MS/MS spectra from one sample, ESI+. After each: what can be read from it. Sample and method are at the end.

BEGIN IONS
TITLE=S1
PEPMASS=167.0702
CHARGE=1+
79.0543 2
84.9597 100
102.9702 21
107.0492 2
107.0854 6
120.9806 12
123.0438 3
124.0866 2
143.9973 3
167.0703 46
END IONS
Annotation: Ion formula C9H11O3+; adduct and structure open. A better scan would help confirm this. Some main peaks are unassigned, so the spectrum may be mixed. RT = 239 s

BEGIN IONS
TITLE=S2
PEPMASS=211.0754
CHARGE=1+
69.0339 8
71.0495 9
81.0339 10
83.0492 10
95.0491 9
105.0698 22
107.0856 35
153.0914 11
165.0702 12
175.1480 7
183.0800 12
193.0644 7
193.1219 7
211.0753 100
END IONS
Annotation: Tentative composition C14H11O2+. RT = 240 s

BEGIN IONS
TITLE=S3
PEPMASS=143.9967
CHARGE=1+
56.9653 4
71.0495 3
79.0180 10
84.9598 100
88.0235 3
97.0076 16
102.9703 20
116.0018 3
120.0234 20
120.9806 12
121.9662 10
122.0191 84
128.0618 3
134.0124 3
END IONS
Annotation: Likely inorganic or metal-containing ion. A better scan would help confirm this. Confidence 0.78. RT = 242 s

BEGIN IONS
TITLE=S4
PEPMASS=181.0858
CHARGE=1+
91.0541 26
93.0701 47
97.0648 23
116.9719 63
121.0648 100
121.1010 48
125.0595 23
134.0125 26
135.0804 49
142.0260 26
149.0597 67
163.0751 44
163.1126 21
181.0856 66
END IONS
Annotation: C10H13O3+; most likely C10H12O3 as [M+H]+. No structure assigned. Confidence 0.73. RT = 242 s.
Peak formulas, by exact mass: 181.0856 precursor; 163.0751 C10H11O2+ loss of H2O; 149.0597 C9H9O2+ loss of CH4O; 135.0804 C9H11O+ loss of CH2O2; 125.0595 C7H9O2+ loss of C3H4O; 121.0648 C8H9O+ loss of C2H4O2; 97.0648 C6H9O+ loss of C4H4O2; 93.0701 C7H9+ loss of C3H4O3; 91.0541 C7H7+ loss of C3H6O3
Chance of each structure: 3-(3-Methoxyphenyl)propionic acid, COc1cccc(CCC(=O)O)c1 as [M+H]+ 7%; methyl 4-oxo-3-prop-2-enylcyclopent-2-ene-1-carboxylate, C=CCC1=CC(C(=O)OC)CC1=O as [M+H]+ 4%; COC1C=C(CO)C2COC(=O)CC12 as [M+H-H2O]+ 3%; other 86%

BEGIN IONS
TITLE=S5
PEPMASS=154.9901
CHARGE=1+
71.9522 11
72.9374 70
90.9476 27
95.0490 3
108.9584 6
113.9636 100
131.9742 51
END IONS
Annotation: Likely inorganic or metal-containing ion. Confidence 0.80. RT = 243 s

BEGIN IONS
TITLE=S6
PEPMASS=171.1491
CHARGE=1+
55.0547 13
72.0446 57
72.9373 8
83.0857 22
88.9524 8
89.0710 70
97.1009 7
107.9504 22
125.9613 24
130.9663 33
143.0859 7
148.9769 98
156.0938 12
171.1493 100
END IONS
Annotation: Tentative composition C9H19N2O+. RT = 246 s

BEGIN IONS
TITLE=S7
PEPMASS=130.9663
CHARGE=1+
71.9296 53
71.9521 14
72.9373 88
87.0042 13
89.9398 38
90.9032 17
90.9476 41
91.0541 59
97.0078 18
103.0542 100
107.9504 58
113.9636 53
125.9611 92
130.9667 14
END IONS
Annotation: Likely inorganic or metal-containing ion. Confidence 0.80. RT = 246 s

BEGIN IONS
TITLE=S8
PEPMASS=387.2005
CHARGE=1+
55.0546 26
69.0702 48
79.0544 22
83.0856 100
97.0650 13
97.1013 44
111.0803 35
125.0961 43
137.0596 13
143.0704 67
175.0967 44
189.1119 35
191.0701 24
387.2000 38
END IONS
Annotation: C19H31O8+; most likely C19H30O8 as [M+H]+. No structure assigned. Confidence 0.79. RT = 246 s.
Peak formulas, by exact mass: 387.2000 precursor; 191.0701 C11H11O3+ loss of C8H20O5; 189.1119 C9H17O4+ loss of C10H14O4; 175.0967 C8H15O4+; 143.0704 C7H11O3+; 137.0596 C8H9O2+; 125.0961 C8H13O+; 111.0803 C7H11O+; 97.1013 C7H13+; 97.0650 C6H9O+; 83.0856 C6H11+; 79.0544 C6H7+; 69.0702 C5H9+; 55.0546 C4H7+

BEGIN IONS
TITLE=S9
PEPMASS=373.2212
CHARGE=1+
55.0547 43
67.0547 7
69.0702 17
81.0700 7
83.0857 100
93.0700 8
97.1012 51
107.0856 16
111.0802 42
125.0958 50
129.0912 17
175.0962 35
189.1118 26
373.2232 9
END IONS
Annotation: Tentative composition C19H33O7+. Confidence 0.88. RT = 247 s.
Peak formulas, by exact mass: 373.2232 precursor; 189.1118 C9H17O4+ loss of C10H16O3; 175.0962 C8H15O4+ loss of C11H18O3; 129.0912 C7H13O2+; 125.0958 C8H13O+; 111.0802 C7H11O+; 107.0856 C8H11+; 97.1012 C7H13+; 93.0700 C7H9+; 83.0857 C6H11+; 81.0700 C6H9+; 69.0702 C5H9+; 67.0547 C5H7+; 55.0547 C4H7+

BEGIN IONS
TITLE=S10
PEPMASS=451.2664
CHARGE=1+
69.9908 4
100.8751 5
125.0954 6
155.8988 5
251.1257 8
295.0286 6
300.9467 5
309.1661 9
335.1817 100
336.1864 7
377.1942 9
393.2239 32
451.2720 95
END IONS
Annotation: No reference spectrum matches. Tentative formulas, best first: C23H40NaO7+, score 0.38. RT = 254 s

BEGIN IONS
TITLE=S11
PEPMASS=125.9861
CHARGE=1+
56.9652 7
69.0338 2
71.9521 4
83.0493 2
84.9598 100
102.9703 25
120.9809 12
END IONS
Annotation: Likely calcium adduct ion: CaC3H4NO2+. Confidence 0.65. RT = 258 s

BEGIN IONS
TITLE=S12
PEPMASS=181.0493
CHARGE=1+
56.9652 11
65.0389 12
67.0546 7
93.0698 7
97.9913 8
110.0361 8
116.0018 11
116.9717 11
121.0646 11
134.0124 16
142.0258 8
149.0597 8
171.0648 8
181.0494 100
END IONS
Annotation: Ion formula C9H9O4+; adduct and structure open. Confidence 0.93. RT = 260 s.
Peak formulas, by exact mass: 181.0494 precursor; 142.0258 C6H6O4+•; 110.0361 C6H6O2+•; 93.0698 C7H9+ loss of C2O4; 67.0546 C5H7+ loss of C4H2O4; 65.0389 C5H5+ loss of C4H4O4

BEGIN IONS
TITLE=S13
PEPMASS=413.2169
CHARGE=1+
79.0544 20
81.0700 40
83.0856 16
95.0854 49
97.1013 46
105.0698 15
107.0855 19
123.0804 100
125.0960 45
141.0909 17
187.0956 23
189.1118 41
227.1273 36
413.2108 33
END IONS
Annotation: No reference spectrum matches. Tentative formulas, best first: C21H33O8+, score 0.85. Top candidate: [M+H]+ of C21H32O8. If C21H33O8+: peaks explained: 227.1273 C12H19O4+, 189.1118 C9H17O4+, 187.0956 C9H15O4+, 141.0909 C8H13O2+, 125.0960 C8H13O+, 123.0804 C8H11O+, 107.0855 C8H11+, 105.0698 C8H9+, 97.1013 C7H13+, 95.0854 C7H11+, 83.0856 C6H11+, 81.0700 C6H9+, 79.0544 C6H7+. RT = 261 s

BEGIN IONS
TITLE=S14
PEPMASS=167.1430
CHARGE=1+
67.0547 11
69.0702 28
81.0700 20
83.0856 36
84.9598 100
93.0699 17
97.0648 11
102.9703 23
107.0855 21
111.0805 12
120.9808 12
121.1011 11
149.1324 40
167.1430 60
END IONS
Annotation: Ion formula C11H19O+; adduct and structure open. Confidence 1.00. RT = 264 s.
Peak formulas, by exact mass: 167.1430 precursor; 149.1324 C11H17+ loss of H2O; 121.1011 C9H13+ loss of C2H6O; 111.0805 C7H11O+ loss of C4H8; 107.0855 C8H11+ loss of C3H8O; 97.0648 C6H9O+ loss of C5H10; 93.0699 C7H9+ loss of C4H10O; 83.0856 C6H11+ loss of C5H8O; 81.0700 C6H9+ loss of C5H10O; 69.0702 C5H9+ loss of C6H10O; 67.0547 C5H7+ loss of C6H12O

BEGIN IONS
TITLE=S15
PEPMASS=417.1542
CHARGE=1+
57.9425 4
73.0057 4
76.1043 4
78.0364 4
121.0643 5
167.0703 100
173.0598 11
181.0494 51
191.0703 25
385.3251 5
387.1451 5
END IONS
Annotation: Tentatively Ciwujiatone, COc1cc(C(=O)C2COC(c3cc(OC)c(O)c(OC)c3)C2CO)cc(OC)c1O (C22H26O9, [M+H-H2O]+). Class: Furanoid lignans. Confidence 0.58. RT = 268 s.
Peak formulas, by exact mass: 191.0703 C11H11O3+; 181.0494 C9H9O4+; 173.0598 C11H9O2+; 167.0703 C9H11O3+; 121.0643 C8H9O+
Chance of each structure for C22H26O9 [M+H-H2O]+: Ciwujiatone, COc1cc(C(=O)C2COC(c3cc(OC)c(O)c(OC)c3)C2CO)cc(OC)c1O 58%; COc1cc(C2OCC3C2COC3(O)c2cc(OC)c(O)c(OC)c2)cc(OC)c1O (in silico) 3%; other 39%

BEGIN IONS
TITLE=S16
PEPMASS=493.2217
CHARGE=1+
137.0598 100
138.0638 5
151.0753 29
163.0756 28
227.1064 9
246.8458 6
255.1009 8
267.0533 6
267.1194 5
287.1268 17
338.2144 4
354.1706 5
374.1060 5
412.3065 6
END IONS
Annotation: Tentative composition C29H33O7+. Confidence 0.81. RT = 273 s.
Peak formulas, by exact mass: 287.1268 C17H19O4+; 255.1009 C16H15O3+; 227.1064 C15H15O2+; 163.0756 C10H11O2+; 151.0753 C9H11O2+; 137.0598 C8H9O2+

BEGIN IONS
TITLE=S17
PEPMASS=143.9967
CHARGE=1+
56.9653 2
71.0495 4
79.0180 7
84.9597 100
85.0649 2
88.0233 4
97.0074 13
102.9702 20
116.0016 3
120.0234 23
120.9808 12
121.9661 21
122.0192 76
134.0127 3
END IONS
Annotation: Likely inorganic or metal-containing ion. A better scan would help confirm this. Confidence 0.78. RT = 273 s

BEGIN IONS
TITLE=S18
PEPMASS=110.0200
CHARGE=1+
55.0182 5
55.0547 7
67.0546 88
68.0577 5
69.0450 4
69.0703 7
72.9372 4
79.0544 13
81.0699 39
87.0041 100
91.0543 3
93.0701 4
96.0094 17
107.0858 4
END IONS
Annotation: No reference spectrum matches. Formula: undetermined. RT = 273 s

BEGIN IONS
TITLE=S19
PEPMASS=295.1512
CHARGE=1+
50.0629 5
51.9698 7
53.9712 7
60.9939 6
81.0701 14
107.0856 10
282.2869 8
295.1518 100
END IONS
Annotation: Ion formula C14H24NaO5+; adduct and structure open. This ion alone may not settle the call. RT = 275 s

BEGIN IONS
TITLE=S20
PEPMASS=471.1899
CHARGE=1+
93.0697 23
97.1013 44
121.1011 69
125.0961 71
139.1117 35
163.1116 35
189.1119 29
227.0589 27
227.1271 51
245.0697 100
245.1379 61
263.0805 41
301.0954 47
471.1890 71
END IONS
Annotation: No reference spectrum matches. Tentative formulas, best first: C20H31N4O7S+, score 0.16. Low-mass fragments fit 163.1116 C11H15O+, 139.1117 C9H15O+, 125.0961 C8H13O+, 121.1011 C9H13+, 97.1013 C7H13+, 93.0697 C7H9+. RT = 278 s

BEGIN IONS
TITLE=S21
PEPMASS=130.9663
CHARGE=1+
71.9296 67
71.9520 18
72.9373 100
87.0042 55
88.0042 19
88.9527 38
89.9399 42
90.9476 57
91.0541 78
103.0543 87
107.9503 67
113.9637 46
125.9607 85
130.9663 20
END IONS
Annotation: Likely inorganic or metal-containing ion. Confidence 0.80. RT = 280 s

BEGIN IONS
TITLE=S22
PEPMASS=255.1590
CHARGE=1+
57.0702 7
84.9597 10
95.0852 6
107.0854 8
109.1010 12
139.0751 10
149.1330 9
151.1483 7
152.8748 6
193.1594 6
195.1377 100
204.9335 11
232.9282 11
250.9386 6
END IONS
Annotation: C14H23O4+; most likely C14H22O4 as [M+H]+. No structure assigned. Confidence 0.89. RT = 285 s.
Peak formulas, by exact mass: 195.1377 C12H19O2+ loss of C2H4O2; 193.1594 C13H21O+ loss of CH2O3; 151.1483 C11H19+ loss of C3H4O4; 149.1330 C11H17+ loss of C3H6O4; 139.0751 C8H11O2+ loss of C6H12O2; 109.1010 C8H13+ loss of C6H10O4; 107.0854 C8H11+ loss of C6H12O4; 95.0852 C7H11+ loss of C7H12O4; 57.0702 C4H9+ loss of C10H14O4

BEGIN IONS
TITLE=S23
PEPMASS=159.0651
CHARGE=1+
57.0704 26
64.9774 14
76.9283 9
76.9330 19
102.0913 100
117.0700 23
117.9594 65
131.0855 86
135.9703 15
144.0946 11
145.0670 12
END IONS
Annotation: Tentative composition C7H11O4+. This spectrum alone may not be enough to confirm it. RT = 287 s

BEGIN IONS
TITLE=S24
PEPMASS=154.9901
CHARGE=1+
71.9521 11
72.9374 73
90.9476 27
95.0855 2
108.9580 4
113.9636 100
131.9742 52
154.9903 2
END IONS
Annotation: Likely inorganic or metal-containing ion. Confidence 0.80. RT = 288 s

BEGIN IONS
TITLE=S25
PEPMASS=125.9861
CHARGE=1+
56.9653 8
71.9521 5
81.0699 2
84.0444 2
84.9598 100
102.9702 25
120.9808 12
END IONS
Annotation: Likely calcium adduct ion: CaC3H4NO2+. Confidence 0.65. RT = 288 s

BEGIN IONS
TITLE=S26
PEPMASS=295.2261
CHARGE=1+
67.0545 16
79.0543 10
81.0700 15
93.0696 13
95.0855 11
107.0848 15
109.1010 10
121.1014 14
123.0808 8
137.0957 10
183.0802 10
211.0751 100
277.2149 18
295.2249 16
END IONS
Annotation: Ion formula C18H31O3+; adduct and structure open. RT = 293 s

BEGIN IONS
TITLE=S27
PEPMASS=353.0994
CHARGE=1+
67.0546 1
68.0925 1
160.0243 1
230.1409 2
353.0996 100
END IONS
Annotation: Tentative composition C18H18NaO6+. A better scan would help confirm this. RT = 294 s

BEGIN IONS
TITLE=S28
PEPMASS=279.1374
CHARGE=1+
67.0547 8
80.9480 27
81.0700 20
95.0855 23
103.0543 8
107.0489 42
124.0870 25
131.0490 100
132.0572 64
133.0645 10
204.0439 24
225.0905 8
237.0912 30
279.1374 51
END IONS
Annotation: Tentative composition C19H19O2+. This ion alone may not settle the call. Confidence 0.80. RT = 295 s.
Peak formulas, by exact mass: 279.1374 precursor; 237.0912 C16H13O2+ loss of C3H6; 225.0905 C15H13O2+ loss of C4H6; 133.0645 C9H9O+ loss of C10H10O; 132.0572 C9H8O+•; 131.0490 C9H7O+ loss of C10H12O; 107.0489 C7H7O+ loss of C12H12O; 103.0543 C8H7+ loss of C11H12O2; 95.0855 C7H11+ loss of C12H8O2; 81.0700 C6H9+ loss of C13H10O2; 67.0547 C5H7+

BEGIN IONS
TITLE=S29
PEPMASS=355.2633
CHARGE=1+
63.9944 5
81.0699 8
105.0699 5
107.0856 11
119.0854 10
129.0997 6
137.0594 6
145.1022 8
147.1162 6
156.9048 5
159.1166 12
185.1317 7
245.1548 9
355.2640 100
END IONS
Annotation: Tentative composition C24H35O2+. A better scan would help confirm this. Confidence 0.85. RT = 296 s.
Peak formulas, by exact mass: 355.2640 precursor; 185.1317 C14H17+ loss of C10H18O2; 159.1166 C12H15+ loss of C12H20O2; 147.1162 C11H15+; 137.0594 C8H9O2+; 119.0854 C9H11+; 107.0856 C8H11+; 105.0699 C8H9+; 81.0699 C6H9+; 63.9944 C4O+•
Chance of each structure for C24H38O4 [M+H-2H2O]+: Apocholic acid, CC(CCC(=O)O)C1CCC2=C3CCC4CC(O)CCC4(C)C3CC(O)C21C 27%; CC(CCC(=O)O)C1CCC2C3C(O)CC4CCC=CC4(C)C3CC(O)C12C 9%; other 64%

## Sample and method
Sample origin: Homo sapiens
Instrument: Q Exactive
Material: stool
Time: visit 1
Extract: ethanol-water (9:1)
Method: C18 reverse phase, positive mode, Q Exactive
Treatment: sleep restriction/sleep loss
Dataset: ONR Primary - Stool
